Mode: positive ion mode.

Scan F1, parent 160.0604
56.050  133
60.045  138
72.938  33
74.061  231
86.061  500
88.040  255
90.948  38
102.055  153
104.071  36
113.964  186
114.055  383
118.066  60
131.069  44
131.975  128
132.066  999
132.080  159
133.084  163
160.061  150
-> Ion formula C6H10NO4+; adduct and structure open. Class: Carboxylic acids and derivatives. Retention 0.9 min.
Candidates, with the chance of each: N-(2-hydroxyethyl)iminodiacetic acid, O=C(O)CN(CCO)CC(=O)O as [M+H-H2O]+, p=0.24; 2-(2-oxomorpholin-4-yl)acetic acid, O=C(O)CN1CCOC(=O)C1 as [M+H]+, p=0.14; 4-(2-hydroxyethyl)morpholine-2,5-dione, O=C1CN(CCO)C(=O)CO1 as [M+H]+, p=0.03; O=C1CN(CCO)CC(=O)O1 as [M+H]+ (in silico), p=0.03; something else, p=0.56
Assigned peaks: 56.050 C3H6N+; 60.045 C2H6NO+; 74.061 C3H8NO+ (loss of C3H2O3); 86.061 C4H8NO+ (loss of C2H2O3); 88.040 C3H6NO2+ (loss of C3H4O2); 102.055 C4H8NO2+ (loss of C2H2O2); 114.055 C5H8NO2+ (loss of CH2O2); 132.066 C5H10NO3+ (loss of CO); 160.061 precursor

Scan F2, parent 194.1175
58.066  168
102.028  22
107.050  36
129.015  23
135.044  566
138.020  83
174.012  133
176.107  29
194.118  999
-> C11H16NO2+; most likely C11H16NO2 as [M]+. No structure assigned. Retention 0.6 min.
Candidates for C11H16NO2 [M]+, with the chance of each: (4-carboxyphenyl)methyl-trimethylazanium, C[N+](C)(C)Cc1ccc(C(=O)O)cc1, p=0.48; (3-carboxyphenyl)methyl-trimethylazanium, C[N+](C)(C)Cc1cccc(C(=O)O)c1, p=0.03; something else, p=0.49
Assigned peaks: 58.066 C3H8N+; 107.050 C7H7O+ (loss of C4H9NO); 135.044 C8H7O2+ (loss of C3H9N); 194.118 precursor

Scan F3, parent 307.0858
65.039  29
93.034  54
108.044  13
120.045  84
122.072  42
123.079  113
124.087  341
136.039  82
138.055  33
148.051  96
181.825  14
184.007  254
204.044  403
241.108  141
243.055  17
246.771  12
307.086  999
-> [M+H]+ of C13H14N4O3S, probably Cc1cc(C)nc(NS(=O)(=O)c2ccc(NC=O)cc2)n1. Retention 2.4 min.
Candidates for C13H14N4O3S [M+H]+, with the chance of each: Cc1cc(C)nc(NS(=O)(=O)c2ccc(NC=O)cc2)n1, p=0.73; something else, p=0.27
Assigned peaks: 65.039 C5H5+; 93.034 C6H5O+; 120.045 C7H6NO+ from *c1ccc(NC=O)cc1; 122.072 C6H8N3+ from *Nc1nc(C)cc(C)n1; 123.079 C6H9N3+•; 124.087 C6H10N3+ from *Nc1nc(C)cc(C)n1; 136.039 C7H6NO2+; 138.055 C7H8NO2+; 148.051 C7H6N3O+; 184.007 C7H6NO3S+ from *S(=O)(=O)c1ccc(NC=O)cc1; 204.044 C6H10N3O3S+; 241.108 C13H13N4O+ (loss of H2O2S); 243.055 C8H11N4O3S+ (loss of C5H4); 307.086 precursor

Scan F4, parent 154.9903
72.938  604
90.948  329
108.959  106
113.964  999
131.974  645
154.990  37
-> Reads as inorganic or metal-containing ion. Retention 2.2 min.

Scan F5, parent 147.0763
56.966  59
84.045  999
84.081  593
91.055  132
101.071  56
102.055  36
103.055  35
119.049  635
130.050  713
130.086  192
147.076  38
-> [M+H]+ of C5H10N2O3, probably Glutamine, NC(=O)CCC(N)C(=O)O. Retention 0.4 min.
Candidates for C5H10N2O3 [M+H]+, with the chance of each: Glutamine, NC(=O)CCC(N)C(=O)O, p=0.81; something else, p=0.19
Assigned peaks: 84.045 C4H6NO+ (loss of CH5NO2); 101.071 C4H9N2O+ (loss of CH2O2); 130.050 C5H8NO3+ (loss of NH3); 147.076 precursor

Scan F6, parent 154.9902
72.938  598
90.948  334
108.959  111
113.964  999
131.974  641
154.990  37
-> Reads as inorganic or metal-containing ion. Retention 0.1 min.

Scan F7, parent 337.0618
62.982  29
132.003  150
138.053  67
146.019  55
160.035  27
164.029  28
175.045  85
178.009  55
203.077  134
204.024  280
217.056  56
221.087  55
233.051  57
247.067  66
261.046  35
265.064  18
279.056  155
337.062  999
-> Candidate ion formulas, none certain: C16H14N2NaO3S+, score 0.09. Retention 0.3 min.

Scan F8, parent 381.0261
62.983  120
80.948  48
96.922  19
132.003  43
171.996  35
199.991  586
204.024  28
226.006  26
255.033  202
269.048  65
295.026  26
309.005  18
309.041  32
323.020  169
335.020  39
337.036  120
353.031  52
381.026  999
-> Best ion formula, uncertain: C14H10ClF4N2O4+. Retention 0.3 min.

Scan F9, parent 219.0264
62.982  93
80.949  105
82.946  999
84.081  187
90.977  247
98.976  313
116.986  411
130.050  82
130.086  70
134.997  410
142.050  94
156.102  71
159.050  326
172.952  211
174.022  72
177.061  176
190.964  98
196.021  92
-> Low-mass fragments fit 142.050 C6H8NO3+, 130.050 C5H8NO3+. Retention 0.3 min.

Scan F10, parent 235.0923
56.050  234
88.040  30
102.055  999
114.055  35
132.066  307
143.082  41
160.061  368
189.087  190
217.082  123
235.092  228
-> [M+H]+ of C8H14N2O6, probably Ethylenediaminetriacetic acid, O=C(O)CNCCN(CC(=O)O)CC(=O)O. Retention 0.4 min.
Candidates for C8H14N2O6 [M+H]+, with the chance of each: Ethylenediaminetriacetic acid, O=C(O)CNCCN(CC(=O)O)CC(=O)O, p=0.71; something else, p=0.29
Assigned peaks: 56.050 C3H6N+; 102.055 C4H8NO2+ from *CCNCC(=O)O; 132.066 C5H10NO3+; 143.082 C6H11N2O2+ (loss of C2H4O4); 160.061 C6H10NO4+ from *CCN(CC(=O)O)CC(=O)O; 189.087 C7H13N2O4+ (loss of CH2O2); 217.082 C8H13N2O5+ (loss of H2O); 235.092 precursor

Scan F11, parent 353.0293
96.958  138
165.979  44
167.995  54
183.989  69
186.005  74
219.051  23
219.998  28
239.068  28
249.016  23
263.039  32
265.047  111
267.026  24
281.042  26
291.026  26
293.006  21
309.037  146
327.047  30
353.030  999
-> Reads as calcium adduct ion (CaC13H12N3O5Na+). Retention 0.4 min.

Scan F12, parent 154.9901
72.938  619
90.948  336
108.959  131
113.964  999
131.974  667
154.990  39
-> Reads as inorganic or metal-containing ion. Retention 0.7 min.

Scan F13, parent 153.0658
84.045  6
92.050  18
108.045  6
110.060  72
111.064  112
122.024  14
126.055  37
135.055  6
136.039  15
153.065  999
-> Ion formula C7H9N2O2+; adduct and structure open. A better scan would help confirm this. Retention 0.4 min.
Assigned peaks: 84.045 C4H6NO+ (loss of C3H3NO); 92.050 C6H6N+ (loss of CH3NO2); 108.045 C6H6NO+ (loss of CH3NO); 110.060 C6H8NO+ (loss of HNCO); 122.024 C6H4NO2+ (loss of CH5N); 126.055 C6H8NO2+ (loss of HCN); 136.039 C7H6NO2+ (loss of NH3); 153.065 precursor

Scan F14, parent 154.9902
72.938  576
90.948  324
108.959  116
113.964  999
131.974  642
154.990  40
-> Reads as inorganic or metal-containing ion. Retention 1.5 min.

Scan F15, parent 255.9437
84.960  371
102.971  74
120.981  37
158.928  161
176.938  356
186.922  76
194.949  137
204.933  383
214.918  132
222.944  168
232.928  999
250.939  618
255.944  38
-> Reads as inorganic or metal-containing ion. Retention 0.2 min.

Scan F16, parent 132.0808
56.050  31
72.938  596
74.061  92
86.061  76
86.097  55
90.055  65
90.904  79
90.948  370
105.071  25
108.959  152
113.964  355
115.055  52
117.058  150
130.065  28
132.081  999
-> Ion formula C9H10N+; adduct and structure open. Some main peaks are unassigned, so the spectrum may be mixed. Retention 0.9 min.

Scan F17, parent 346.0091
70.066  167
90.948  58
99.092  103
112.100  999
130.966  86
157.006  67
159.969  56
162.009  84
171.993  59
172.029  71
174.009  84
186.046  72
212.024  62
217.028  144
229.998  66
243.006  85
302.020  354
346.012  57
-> Losses from the precursor: CO2 to 302.020. Low-mass fragments fit 99.092 C5H11N2+. Retention 0.5 min.

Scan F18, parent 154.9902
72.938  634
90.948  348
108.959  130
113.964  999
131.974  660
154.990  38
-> Reads as inorganic or metal-containing ion. Retention 1.1 min.

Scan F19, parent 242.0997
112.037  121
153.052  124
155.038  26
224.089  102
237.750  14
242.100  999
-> [M+Na]+ of C9H17NO5, probably pantothenic acid, CC(C)(CO)C(O)C(=O)NCCC(=O)O. Retention 0.6 min.
Candidates for C9H17NO5 [M+Na]+, with the chance of each: pantothenic acid, CC(C)(CO)C(O)C(=O)NCCC(=O)O, p=0.85; something else, p=0.15
Assigned peaks: 112.037 C3H7NNaO2+; 153.052 C6H10NaO3+ (loss of C3H7NO2); 224.089 C9H15NNaO4+ (loss of H2O); 242.100 precursor

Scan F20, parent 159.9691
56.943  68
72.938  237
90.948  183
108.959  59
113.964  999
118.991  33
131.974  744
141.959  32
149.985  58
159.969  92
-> Reads as inorganic or metal-containing ion. Retention 0.2 min.

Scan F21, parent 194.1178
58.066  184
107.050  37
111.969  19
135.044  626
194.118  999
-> Tentatively (4-carboxyphenyl)methyl-trimethylazanium, C[N+](C)(C)Cc1ccc(C(=O)O)cc1 (C11H16NO2, [M]+). Retention 2.0 min.
Candidates for C11H16NO2 [M]+, with the chance of each: (4-carboxyphenyl)methyl-trimethylazanium, C[N+](C)(C)Cc1ccc(C(=O)O)cc1, p=0.58; (3-carboxyphenyl)methyl-trimethylazanium, C[N+](C)(C)Cc1cccc(C(=O)O)c1, p=0.06; something else, p=0.36
Assigned peaks: 58.066 C3H8N+; 107.050 C7H7O+ (loss of C4H9NO); 135.044 C8H7O2+ (loss of C3H9N); 194.118 precursor

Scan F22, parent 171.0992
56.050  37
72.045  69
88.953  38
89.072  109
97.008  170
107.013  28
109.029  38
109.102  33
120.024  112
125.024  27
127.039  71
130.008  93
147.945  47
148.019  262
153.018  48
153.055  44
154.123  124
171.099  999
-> Unassigned. Retention 1.6 min.

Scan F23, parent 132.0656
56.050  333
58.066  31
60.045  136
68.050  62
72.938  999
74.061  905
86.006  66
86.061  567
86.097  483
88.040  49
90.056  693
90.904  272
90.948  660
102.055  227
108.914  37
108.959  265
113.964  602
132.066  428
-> Ion formula C5H10NO3+; adduct and structure open. Retention 0.6 min.

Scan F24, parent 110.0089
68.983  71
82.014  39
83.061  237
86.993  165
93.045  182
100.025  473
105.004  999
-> Reads as magnesium adduct ion (MgC3H4NO2+). Retention 0.2 min.

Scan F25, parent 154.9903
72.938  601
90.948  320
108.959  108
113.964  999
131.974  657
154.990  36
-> Reads as inorganic or metal-containing ion. Retention 1.8 min.

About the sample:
Species: Homo sapiens
Instrument: Q Exactive
Material: blood plasma
Clinical group: healthy
Extract: methanol-water (4:1)
Method: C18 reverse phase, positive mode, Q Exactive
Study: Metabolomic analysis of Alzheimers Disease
Keywords: Alzheimer's, Plasma, CSF
